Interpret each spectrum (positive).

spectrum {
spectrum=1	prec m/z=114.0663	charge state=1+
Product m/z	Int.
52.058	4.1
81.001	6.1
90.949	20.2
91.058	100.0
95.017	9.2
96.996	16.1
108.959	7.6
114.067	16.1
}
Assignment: Ion formula C4H8N3O+; adduct and structure open. This ion alone may not settle the call. Some main peaks are unassigned, so the spectrum may be mixed. RT 0.8 min.

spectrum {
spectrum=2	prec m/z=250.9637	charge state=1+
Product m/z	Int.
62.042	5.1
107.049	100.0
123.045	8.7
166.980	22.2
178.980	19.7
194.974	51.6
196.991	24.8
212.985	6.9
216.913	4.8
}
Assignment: Formula: undetermined. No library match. RT 2.5 min.

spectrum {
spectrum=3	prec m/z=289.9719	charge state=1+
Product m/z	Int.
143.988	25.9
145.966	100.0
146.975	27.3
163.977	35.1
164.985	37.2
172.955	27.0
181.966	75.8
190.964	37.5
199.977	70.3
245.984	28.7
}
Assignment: Likely inorganic or metal-containing ion. RT 2.6 min.

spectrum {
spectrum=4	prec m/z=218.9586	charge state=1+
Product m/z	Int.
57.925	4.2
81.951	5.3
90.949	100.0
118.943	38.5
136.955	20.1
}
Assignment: Likely inorganic or metal-containing ion. RT 2.6 min.

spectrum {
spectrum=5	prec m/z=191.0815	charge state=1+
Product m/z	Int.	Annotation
59.970	4.7
118.066	7.8	C8H8N+ loss of C2H3NO2
131.988	4.6
133.053	8.6
134.061	30.6	C8H8NO+ loss of C2H3NO
146.060	45.0	C9H8NO+ loss of CH3NO
162.055	100.0	C9H8NO2+ loss of CH3N
174.057	5.6
}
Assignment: C10H11N2O2+; most likely C10H10N2O2 as [M+H]+. No structure assigned. RT 3.9 min.

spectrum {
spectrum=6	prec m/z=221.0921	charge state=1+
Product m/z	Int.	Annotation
61.934	3.3
63.000	3.5
69.070	3.2
116.126	3.4
127.880	3.2
130.065	68.8	C9H8N+ loss of C2H5NO3
158.060	87.0	C10H8NO+ loss of CH5NO2
176.071	100.0	C10H10NO2+ loss of CH3NO
177.075	4.4
197.009	3.6
}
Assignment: Tentatively Oxindolylalanine, NC(CC1C(=O)Nc2ccccc21)C(=O)O (C11H12N2O3, [M+H]+). RT 3.9 min.
Ranked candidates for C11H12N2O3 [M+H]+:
Oxindolylalanine, NC(CC1C(=O)Nc2ccccc21)C(=O)O, p=56%
2-amino-3-(5-hydroxy-1H-indol-4-yl)propanoic acid, NC(Cc1c(O)ccc2[nH]ccc12)C(=O)O, p=4%
3-(4-oxo-2,3-dihydro-1H-quinazolin-2-yl)propanoic acid, O=C(O)CCC1NC(=O)c2ccccc2N1, p=3%
none of these, p=37%

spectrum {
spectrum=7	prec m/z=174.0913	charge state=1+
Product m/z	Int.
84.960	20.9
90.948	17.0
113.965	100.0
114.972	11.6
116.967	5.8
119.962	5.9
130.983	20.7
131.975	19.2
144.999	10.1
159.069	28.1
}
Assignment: Ion formula C11H12NO+; adduct and structure open. May be an in-source fragment. Some main peaks are unassigned, so the spectrum may be mixed. RT 4.4 min.

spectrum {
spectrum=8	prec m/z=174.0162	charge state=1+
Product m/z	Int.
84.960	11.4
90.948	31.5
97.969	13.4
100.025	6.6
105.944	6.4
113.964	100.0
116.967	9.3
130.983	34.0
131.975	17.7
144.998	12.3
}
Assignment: Likely inorganic or metal-containing ion. RT 4.9 min.

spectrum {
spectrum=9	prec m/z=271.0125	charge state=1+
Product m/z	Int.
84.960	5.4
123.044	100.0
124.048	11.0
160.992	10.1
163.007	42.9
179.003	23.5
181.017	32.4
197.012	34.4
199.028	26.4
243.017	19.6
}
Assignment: Neutral losses: CO to 243.017, C2H2O3 to 197.012. Low-mass fragments fit 123.044 C7H7O2+. Formula: undetermined. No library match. RT 5.3 min.

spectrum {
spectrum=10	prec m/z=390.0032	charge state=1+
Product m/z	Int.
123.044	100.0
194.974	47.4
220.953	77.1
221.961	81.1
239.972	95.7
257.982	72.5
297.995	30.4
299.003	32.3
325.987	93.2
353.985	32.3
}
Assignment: Likely inorganic or metal-containing ion. RT 5.3 min.

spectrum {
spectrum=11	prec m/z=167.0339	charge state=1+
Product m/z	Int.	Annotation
54.994	4.3
70.920	4.2
84.960	62.6
91.094	4.3
95.050	44.0	C6H7O+ loss of C2O3
97.029	100.0	C5H5O2+ loss of C3H2O2
102.971	5.1
111.044	5.8	C6H7O2+ loss of C2O2
123.045	5.3	C7H7O2+ loss of CO2
125.024	67.5	C6H5O3+ loss of C2H2O
}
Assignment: C8H7O4+; most likely C8H6O4 as [M+H]+. No structure assigned. RT 5.4 min.
Ranked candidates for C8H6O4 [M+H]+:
4-(oxomethylidene)hept-1-ene-1,3,6-trione, CC(=O)CC(=C=O)C(=O)C=C=O, p=23%
2-(1,3-dioxol-2-yl)furan-3-carbaldehyde, O=Cc1ccoc1C1OC=CO1, p=13%
2-(1,4-dioxin-2-yl)-1,4-dioxine, C1=COC(C2=COC=CO2)=CO1, p=9%
none of these, p=55%

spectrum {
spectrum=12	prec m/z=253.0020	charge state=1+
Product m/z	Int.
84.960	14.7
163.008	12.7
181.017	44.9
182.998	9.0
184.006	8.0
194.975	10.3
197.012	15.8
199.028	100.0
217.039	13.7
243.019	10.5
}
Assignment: Probably not a sample metabolite as such: calcium adduct ion, CaC9H9O6+. RT 5.4 min.

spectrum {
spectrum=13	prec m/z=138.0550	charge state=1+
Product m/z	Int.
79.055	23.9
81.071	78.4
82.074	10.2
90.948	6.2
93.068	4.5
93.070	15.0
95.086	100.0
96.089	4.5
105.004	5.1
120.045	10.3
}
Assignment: Ion formula C7H8NO2+; adduct and structure open. Some main peaks are unassigned, so the spectrum may be mixed. RT 5.8 min.

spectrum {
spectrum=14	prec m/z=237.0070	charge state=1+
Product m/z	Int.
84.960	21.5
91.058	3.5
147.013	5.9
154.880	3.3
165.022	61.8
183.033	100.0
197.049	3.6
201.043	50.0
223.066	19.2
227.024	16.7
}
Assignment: Probably not a sample metabolite as such: calcium adduct ion, CaC9H9O5+. RT 6.3 min.

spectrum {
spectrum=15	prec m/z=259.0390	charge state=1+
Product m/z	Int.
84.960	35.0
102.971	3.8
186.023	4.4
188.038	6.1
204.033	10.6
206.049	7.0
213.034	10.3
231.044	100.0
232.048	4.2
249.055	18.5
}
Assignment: Probably not a sample metabolite as such: calcium adduct ion, CaC11H11N2O3+. RT 6.8 min.

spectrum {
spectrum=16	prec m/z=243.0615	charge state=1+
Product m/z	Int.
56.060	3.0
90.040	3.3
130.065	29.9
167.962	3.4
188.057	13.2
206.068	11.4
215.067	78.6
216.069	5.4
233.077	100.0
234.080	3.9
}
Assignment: Neutral losses: CO to 215.067. Formula: undetermined. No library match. RT 6.8 min.

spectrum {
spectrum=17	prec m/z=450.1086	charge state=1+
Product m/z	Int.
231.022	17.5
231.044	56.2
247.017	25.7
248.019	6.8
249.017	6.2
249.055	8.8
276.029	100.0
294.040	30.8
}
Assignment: Formula: undetermined. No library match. RT 6.8 min.

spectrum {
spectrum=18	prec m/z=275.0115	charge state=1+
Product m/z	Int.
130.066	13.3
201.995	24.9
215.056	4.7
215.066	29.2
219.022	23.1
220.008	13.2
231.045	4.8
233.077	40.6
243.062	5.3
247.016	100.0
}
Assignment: Neutral losses: CO to 247.016. Formula: undetermined. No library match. RT 6.8 min.

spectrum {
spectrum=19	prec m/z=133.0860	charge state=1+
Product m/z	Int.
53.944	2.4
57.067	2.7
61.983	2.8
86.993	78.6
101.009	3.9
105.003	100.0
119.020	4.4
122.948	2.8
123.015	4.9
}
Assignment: Best ion formula, uncertain: C6H13O3+. Some main peaks are unassigned, so the spectrum may be mixed. RT 6.8 min.

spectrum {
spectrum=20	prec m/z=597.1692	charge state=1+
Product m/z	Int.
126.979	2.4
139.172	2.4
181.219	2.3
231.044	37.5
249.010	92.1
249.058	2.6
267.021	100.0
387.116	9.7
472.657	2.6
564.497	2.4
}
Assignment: Formula candidates: C27H30N2NaO12+, score 0.49. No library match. RT 6.8 min.

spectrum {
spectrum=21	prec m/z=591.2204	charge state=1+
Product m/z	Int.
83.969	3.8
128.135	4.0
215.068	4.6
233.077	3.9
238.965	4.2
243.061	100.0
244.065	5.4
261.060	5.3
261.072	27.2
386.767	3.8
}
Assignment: Best ion formula, uncertain: C31H36NaO10+. RT 6.9 min.

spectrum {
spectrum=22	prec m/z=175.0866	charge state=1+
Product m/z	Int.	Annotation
84.961	15.5
130.067	100.0	C9H8N+ loss of CH3NO
}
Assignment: Best ion formula, uncertain: C10H11N2O+. May be an in-source fragment. RT 7.0 min.

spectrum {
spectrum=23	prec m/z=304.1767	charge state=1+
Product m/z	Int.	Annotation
51.907	4.4
136.063	18.5	C5H6N5+
160.063	5.2	C7H6N5+
236.114	100.0	C10H14N5O2+ loss of C5H8
}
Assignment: C15H22N5O2+; most likely C15H21N5O2 as [M+H]+. No structure assigned. RT 7.1 min.

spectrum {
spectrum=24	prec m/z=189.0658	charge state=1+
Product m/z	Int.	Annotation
84.960	100.0
116.050	10.7	C8H6N+ loss of C2H3NO2
143.120	11.7
144.046	48.7	C9H6NO+ loss of CH3NO
161.189	12.7
172.041	71.8	C10H6NO2+ loss of NH3
}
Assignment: C10H9N2O2+; most likely C10H8N2O2 as [M+H]+. No structure assigned. RT 7.1 min.
Ranked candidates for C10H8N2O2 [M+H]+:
4-oxo-1,4-dihydroquinoline-3-carboxamide, NC(=O)c1c[nH]c2ccccc2c1=O, p=11%
none of these, p=89%

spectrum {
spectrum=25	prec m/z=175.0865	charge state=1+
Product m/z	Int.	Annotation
61.947	2.3
77.998	2.1
84.960	39.2
113.964	8.1
116.973	9.3
117.980	2.2
130.065	100.0	C9H8N+ loss of CH3NO
144.134	2.4
}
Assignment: Tentatively indole-3-acetamide, NC(=O)Cc1c[nH]c2ccccc12 (C10H10N2O, [M+H]+). RT 7.7 min.
Ranked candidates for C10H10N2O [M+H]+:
indole-3-acetamide, NC(=O)Cc1c[nH]c2ccccc12, p=52%
none of these, p=48%

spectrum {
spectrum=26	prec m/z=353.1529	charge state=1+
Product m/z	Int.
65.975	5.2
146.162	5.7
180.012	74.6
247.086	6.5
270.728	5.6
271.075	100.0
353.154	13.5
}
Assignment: Formula candidates: C17H25N2O4S+, score 0.48. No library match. RT 7.7 min.

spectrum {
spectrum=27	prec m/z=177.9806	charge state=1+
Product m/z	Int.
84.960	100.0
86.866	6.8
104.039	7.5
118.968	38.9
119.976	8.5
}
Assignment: Likely inorganic or metal-containing ion. RT 7.8 min.

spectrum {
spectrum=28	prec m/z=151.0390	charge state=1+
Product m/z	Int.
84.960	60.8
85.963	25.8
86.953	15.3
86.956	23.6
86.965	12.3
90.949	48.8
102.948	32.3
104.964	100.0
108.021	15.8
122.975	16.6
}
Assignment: Ion formula C8H7O3+; adduct and structure open. May be an in-source fragment. Some main peaks are unassigned, so the spectrum may be mixed. RT 8.2 min.

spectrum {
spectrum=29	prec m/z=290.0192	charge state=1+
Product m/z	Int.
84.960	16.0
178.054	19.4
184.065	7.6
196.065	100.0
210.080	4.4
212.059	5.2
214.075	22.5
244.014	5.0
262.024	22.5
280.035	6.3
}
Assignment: Probably not a sample metabolite as such: calcium adduct ion, CaC8H12NO8+. RT 8.4 min.

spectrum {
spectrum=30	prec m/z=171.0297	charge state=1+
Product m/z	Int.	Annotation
91.055	70.4	C7H7+ loss of CH4S2
97.012	21.2	C5H5S+ loss of C3H6S
103.055	27.1	C8H7+ loss of H4S2
105.071	100.0	C8H9+ loss of H2S2
106.079	67.5	C8H10+•
110.019	81.3	C6H6S+•
135.026	29.6	C8H7S+ loss of H4S
137.042	63.2	C8H9S+ loss of H2S
138.050	74.6	C8H10S+•
171.030	38.2	precursor
}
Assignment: Best ion formula, uncertain: C8H11S2+. RT 8.4 min.

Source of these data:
Mass spectrometer: Thermo Fusion
Material: metabolite standards
Run type: standard
Data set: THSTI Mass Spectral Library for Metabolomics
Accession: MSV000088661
